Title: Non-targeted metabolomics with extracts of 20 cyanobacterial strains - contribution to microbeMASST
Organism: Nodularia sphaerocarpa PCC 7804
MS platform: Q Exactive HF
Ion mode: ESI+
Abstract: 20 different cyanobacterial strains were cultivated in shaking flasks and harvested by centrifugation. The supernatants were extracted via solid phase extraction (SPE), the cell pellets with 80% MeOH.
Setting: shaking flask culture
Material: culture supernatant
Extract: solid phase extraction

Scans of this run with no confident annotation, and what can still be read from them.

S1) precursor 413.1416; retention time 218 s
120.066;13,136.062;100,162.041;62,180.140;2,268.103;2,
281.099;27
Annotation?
Likely N6-Threonylcarbamoyladenosine, CC(O)C(NC(=O)Nc1ncnc2c1ncn2C1OC(CO)C(O)C1O)C(=O)O (C15H20N6O8, [M+H]+). Class: Purine nucleosides. Estimated probability 0.76.
Annotated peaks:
  281.099 C10H13N6O4+ from *n1cnc2c(NC(=O)NC(C(=O)O)C(C)O)ncnc21
  162.041 C6H4N5O+
  136.062 C5H6N5+ protonated adenine
  120.066 C4H10NO3+ from *NC(C(=O)O)C(C)O
Ranked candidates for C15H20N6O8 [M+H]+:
  N6-Threonylcarbamoyladenosine, CC(O)C(NC(=O)Nc1ncnc2c1ncn2C1OC(CO)C(O)C1O)C(=O)O (0.76)
  none of these (0.24)

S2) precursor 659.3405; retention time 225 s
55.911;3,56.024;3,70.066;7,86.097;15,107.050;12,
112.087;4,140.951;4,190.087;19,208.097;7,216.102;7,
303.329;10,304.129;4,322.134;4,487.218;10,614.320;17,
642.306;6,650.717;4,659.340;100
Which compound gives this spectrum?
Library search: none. No confident formula. Losses from the precursor: CH3NO to 614.320. Small ions: 112.087 C5H10N3+, 107.050 C7H7O+, 86.097 C5H12N+. Often a marker: 86.097 (leucine or isoleucine immonium); isomers are possible.

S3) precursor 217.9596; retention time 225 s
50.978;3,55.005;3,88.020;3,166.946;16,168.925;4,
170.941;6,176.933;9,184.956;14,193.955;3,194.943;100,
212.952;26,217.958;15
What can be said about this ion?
Likely inorganic or metal-containing ion. Estimated probability 0.80.
